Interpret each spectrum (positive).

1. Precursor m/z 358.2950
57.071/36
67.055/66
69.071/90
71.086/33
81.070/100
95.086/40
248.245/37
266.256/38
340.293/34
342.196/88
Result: The ion is C20H40NO4+. A better scan would help confirm this. It comes off at 7.9 min.
Fragment ions: m/z 57.071 C4H9+; m/z 67.055 C5H7+; m/z 69.071 C5H9+; m/z 71.086 C5H11+; m/z 81.070 C6H9+; m/z 95.086 C7H11+

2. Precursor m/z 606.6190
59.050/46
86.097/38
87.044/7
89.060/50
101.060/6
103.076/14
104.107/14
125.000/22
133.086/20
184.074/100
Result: Low-mass fragments fit 104.107 C5H14NO+, 89.060 C4H9O2+, 87.044 C4H7O2+, 86.097 C5H12N+, 59.050 C3H7O+. Possible markers: 89.060 (polyethylene glycol unit). No formula scored well. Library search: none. It comes off at 7.9 min.

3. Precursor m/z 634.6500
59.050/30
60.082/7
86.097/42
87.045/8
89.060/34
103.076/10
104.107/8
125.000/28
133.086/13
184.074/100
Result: Low-mass fragments fit 104.107 C5H14NO+, 89.060 C4H9O2+, 87.045 C4H7O2+, 86.097 C5H12N+, 60.082 C3H10N+, 59.050 C3H7O+. Possible markers: 89.060 (polyethylene glycol unit). No formula scored well. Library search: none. It comes off at 7.9 min.

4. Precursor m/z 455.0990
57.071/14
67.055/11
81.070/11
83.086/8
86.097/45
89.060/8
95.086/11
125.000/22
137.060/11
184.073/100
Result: Low-mass fragments fit 95.086 C7H11+, 89.060 C4H9O2+, 86.097 C5H12N+, 83.086 C6H11+, 81.070 C6H9+, 67.055 C5H7+, 57.071 C4H9+. No formula scored well. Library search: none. It comes off at 7.9 min.

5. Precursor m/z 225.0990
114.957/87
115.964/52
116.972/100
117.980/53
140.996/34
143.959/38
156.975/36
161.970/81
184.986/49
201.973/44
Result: Likely inorganic or metal-containing ion. A better scan would help confirm this. It comes off at 7.9 min.

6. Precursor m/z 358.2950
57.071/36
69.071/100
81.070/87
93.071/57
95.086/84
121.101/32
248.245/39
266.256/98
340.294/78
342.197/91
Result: Ion formula probably C20H40NO4+. It comes off at 7.9 min.
Fragment ions: m/z 57.071 C4H9+; m/z 69.071 C5H9+; m/z 81.070 C6H9+; m/z 93.071 C7H9+; m/z 95.086 C7H11+; m/z 121.101 C9H13+

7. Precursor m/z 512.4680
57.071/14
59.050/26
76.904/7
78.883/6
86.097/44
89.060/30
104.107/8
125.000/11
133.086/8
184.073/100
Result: Low-mass fragments fit 104.107 C5H14NO+, 89.060 C4H9O2+, 86.097 C5H12N+, 59.050 C3H7O+, 57.071 C4H9+. Possible markers: 89.060 (polyethylene glycol unit). No formula scored well. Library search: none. It comes off at 8.0 min.

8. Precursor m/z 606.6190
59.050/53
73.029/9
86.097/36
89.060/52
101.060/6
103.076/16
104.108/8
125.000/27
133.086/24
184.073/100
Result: Low-mass fragments fit 104.108 C5H14NO+, 89.060 C4H9O2+, 86.097 C5H12N+, 73.029 C3H5O2+, 59.050 C3H7O+. Possible markers: 89.060 (polyethylene glycol unit). No formula scored well. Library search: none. It comes off at 8.0 min.

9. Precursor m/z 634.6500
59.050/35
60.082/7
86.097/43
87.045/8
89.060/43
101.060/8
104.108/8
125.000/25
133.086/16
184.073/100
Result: Low-mass fragments fit 104.108 C5H14NO+, 89.060 C4H9O2+, 87.045 C4H7O2+, 86.097 C5H12N+, 60.082 C3H10N+, 59.050 C3H7O+. Possible markers: 89.060 (polyethylene glycol unit). No formula scored well. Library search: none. It comes off at 8.0 min.

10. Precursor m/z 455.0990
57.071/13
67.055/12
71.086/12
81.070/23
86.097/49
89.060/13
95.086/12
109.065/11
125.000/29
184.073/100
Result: Low-mass fragments fit 95.086 C7H11+, 89.060 C4H9O2+, 86.097 C5H12N+, 81.070 C6H9+, 71.086 C5H11+, 67.055 C5H7+, 57.071 C4H9+. No formula scored well. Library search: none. It comes off at 8.0 min.

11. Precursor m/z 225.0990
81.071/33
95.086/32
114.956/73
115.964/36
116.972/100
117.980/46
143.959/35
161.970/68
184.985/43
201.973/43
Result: Likely inorganic or metal-containing ion. A better scan would help confirm this. It comes off at 8.0 min.

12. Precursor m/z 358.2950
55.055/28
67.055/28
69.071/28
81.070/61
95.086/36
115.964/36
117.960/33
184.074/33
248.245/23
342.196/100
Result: Low-mass fragments fit 95.086 C7H11+, 81.070 C6H9+, 69.071 C5H9+, 67.055 C5H7+, 55.055 C4H7+. No formula scored well. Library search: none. It comes off at 8.0 min.

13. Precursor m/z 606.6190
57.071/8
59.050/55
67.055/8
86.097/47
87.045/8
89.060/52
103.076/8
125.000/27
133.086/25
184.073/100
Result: Low-mass fragments fit 89.060 C4H9O2+, 87.045 C4H7O2+, 86.097 C5H12N+, 67.055 C5H7+, 59.050 C3H7O+, 57.071 C4H9+. Possible markers: 89.060 (polyethylene glycol unit). No formula scored well. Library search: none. It comes off at 8.0 min.

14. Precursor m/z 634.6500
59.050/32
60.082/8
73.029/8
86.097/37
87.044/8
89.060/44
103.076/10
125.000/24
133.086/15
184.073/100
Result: Low-mass fragments fit 89.060 C4H9O2+, 87.044 C4H7O2+, 86.097 C5H12N+, 73.029 C3H5O2+, 60.082 C3H10N+, 59.050 C3H7O+. Possible markers: 89.060 (polyethylene glycol unit). No formula scored well. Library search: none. It comes off at 8.0 min.

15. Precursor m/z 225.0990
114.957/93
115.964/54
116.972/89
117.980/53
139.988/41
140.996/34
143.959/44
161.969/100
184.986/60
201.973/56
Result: Likely inorganic or metal-containing ion. A better scan would help confirm this. It comes off at 8.0 min.

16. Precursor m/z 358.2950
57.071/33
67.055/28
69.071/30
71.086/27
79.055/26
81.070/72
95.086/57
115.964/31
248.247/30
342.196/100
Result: The ion is C20H40NO4+. Class: Carboxylic acids and derivatives. A better scan would help confirm this. It comes off at 8.0 min.
Fragment ions: m/z 57.071 C4H9+; m/z 67.055 C5H7+; m/z 69.071 C5H9+; m/z 71.086 C5H11+; m/z 79.055 C6H7+; m/z 81.070 C6H9+; m/z 95.086 C7H11+

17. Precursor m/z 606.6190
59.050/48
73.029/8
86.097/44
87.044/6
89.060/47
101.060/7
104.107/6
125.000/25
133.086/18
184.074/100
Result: Low-mass fragments fit 104.107 C5H14NO+, 89.060 C4H9O2+, 87.044 C4H7O2+, 86.097 C5H12N+, 73.029 C3H5O2+, 59.050 C3H7O+. Possible markers: 89.060 (polyethylene glycol unit). No formula scored well. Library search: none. It comes off at 8.0 min.

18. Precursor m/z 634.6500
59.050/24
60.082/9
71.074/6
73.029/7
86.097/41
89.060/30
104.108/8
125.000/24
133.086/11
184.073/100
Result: Low-mass fragments fit 104.108 C5H14NO+, 89.060 C4H9O2+, 86.097 C5H12N+, 73.029 C3H5O2+, 60.082 C3H10N+, 59.050 C3H7O+. Possible markers: 89.060 (polyethylene glycol unit). No formula scored well. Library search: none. It comes off at 8.0 min.

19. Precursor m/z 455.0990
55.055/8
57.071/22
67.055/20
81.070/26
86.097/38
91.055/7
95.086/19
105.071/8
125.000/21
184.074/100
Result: Low-mass fragments fit 105.071 C8H9+, 95.086 C7H11+, 91.055 C7H7+, 86.097 C5H12N+, 81.070 C6H9+, 67.055 C5H7+, 57.071 C4H9+, 55.055 C4H7+. No formula scored well. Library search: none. It comes off at 8.0 min.

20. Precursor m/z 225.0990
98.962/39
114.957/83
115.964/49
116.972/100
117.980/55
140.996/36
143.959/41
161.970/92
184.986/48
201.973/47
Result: Likely inorganic or metal-containing ion. A better scan would help confirm this. It comes off at 8.0 min.

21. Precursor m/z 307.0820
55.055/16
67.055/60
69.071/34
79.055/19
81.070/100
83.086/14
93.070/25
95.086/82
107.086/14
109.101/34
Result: Candidate ion formulas, none certain: C15H15O7+, score 0.70. Under C15H15O7+: peaks explained: 107.086 C8H11+, 95.086 C7H11+, 93.070 C7H9+, 81.070 C6H9+, 79.055 C6H7+, 69.071 C5H9+, 67.055 C5H7+, 55.055 C4H7+. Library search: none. It comes off at 8.0 min.

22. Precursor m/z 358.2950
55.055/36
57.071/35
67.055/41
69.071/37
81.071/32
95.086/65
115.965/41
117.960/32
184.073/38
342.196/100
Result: Low-mass fragments fit 95.086 C7H11+, 81.071 C6H9+, 69.071 C5H9+, 67.055 C5H7+, 57.071 C4H9+, 55.055 C4H7+. No formula scored well. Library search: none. It comes off at 8.0 min.

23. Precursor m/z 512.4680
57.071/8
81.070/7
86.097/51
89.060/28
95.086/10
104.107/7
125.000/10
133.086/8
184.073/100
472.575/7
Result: Low-mass fragments fit 104.107 C5H14NO+, 95.086 C7H11+, 89.060 C4H9O2+, 86.097 C5H12N+, 81.070 C6H9+, 57.071 C4H9+. Possible markers: 89.060 (polyethylene glycol unit). No formula scored well. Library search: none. It comes off at 8.0 min.

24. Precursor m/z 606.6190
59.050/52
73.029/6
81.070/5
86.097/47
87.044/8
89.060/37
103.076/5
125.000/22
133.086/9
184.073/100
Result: Low-mass fragments fit 89.060 C4H9O2+, 87.044 C4H7O2+, 86.097 C5H12N+, 73.029 C3H5O2+, 59.050 C3H7O+. Possible markers: 89.060 (polyethylene glycol unit). No formula scored well. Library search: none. It comes off at 8.0 min.

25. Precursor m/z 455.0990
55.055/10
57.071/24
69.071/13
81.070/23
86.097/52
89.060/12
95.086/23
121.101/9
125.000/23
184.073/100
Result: Low-mass fragments fit 95.086 C7H11+, 89.060 C4H9O2+, 86.097 C5H12N+, 81.070 C6H9+, 69.071 C5H9+, 57.071 C4H9+, 55.055 C4H7+. No formula scored well. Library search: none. It comes off at 8.0 min.

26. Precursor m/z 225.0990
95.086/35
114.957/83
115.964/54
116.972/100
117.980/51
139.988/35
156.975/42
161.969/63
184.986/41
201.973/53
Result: Likely inorganic or metal-containing ion. A better scan would help confirm this. It comes off at 8.0 min.

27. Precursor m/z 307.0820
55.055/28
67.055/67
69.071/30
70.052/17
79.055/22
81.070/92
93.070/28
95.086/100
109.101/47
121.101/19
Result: Candidate ion formulas, none certain: C15H15O7+, score 0.69. Under C15H15O7+: fragments: 95.086 C7H11+, 93.070 C7H9+, 81.070 C6H9+, 79.055 C6H7+, 69.071 C5H9+, 67.055 C5H7+, 55.055 C4H7+. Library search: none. It comes off at 8.0 min.

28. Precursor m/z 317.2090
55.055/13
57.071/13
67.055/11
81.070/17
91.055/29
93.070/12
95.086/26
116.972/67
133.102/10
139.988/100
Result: Ion formula probably C20H29O3+. A better scan would help confirm this. It comes off at 8.0 min.

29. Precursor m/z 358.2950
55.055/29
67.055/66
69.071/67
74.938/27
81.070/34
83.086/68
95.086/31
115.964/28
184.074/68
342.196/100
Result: Low-mass fragments fit 95.086 C7H11+, 83.086 C6H11+, 81.070 C6H9+, 69.071 C5H9+, 67.055 C5H7+, 55.055 C4H7+. No formula scored well. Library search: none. It comes off at 8.0 min.

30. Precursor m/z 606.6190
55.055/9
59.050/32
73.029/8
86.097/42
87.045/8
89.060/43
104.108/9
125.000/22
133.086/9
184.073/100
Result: Low-mass fragments fit 104.108 C5H14NO+, 89.060 C4H9O2+, 87.045 C4H7O2+, 86.097 C5H12N+, 73.029 C3H5O2+, 59.050 C3H7O+, 55.055 C4H7+. Possible markers: 89.060 (polyethylene glycol unit). No formula scored well. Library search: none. It comes off at 8.0 min.

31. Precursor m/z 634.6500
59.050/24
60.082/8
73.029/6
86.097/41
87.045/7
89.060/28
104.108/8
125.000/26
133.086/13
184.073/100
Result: Low-mass fragments fit 104.108 C5H14NO+, 89.060 C4H9O2+, 87.045 C4H7O2+, 86.097 C5H12N+, 73.029 C3H5O2+, 60.082 C3H10N+, 59.050 C3H7O+. Possible markers: 89.060 (polyethylene glycol unit). No formula scored well. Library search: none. It comes off at 8.0 min.

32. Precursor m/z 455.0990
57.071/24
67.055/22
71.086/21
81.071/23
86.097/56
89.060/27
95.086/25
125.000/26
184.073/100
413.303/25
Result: Low-mass fragments fit 95.086 C7H11+, 89.060 C4H9O2+, 86.097 C5H12N+, 81.071 C6H9+, 71.086 C5H11+, 67.055 C5H7+, 57.071 C4H9+. Possible markers: 89.060 (polyethylene glycol unit). No formula scored well. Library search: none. It comes off at 8.0 min.

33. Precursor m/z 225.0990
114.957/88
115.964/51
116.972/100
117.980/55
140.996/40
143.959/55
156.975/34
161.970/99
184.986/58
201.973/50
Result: Likely inorganic or metal-containing ion. A better scan would help confirm this. It comes off at 8.0 min.

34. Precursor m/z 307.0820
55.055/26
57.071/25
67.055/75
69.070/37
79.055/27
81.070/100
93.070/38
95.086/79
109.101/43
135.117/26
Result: Candidate ion formulas, none certain: C15H15O7+, score 0.67. Under C15H15O7+: assigned ions: 95.086 C7H11+, 93.070 C7H9+, 81.070 C6H9+, 79.055 C6H7+, 69.070 C5H9+, 67.055 C5H7+, 57.071 C4H9+, 55.055 C4H7+. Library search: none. It comes off at 8.0 min.

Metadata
Organism: Papio
MS platform: Q Exactive
Preparation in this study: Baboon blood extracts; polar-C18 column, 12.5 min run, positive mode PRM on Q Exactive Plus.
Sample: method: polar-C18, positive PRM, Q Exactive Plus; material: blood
Dataset: Massive UTEP BB Pos PRM 04192019
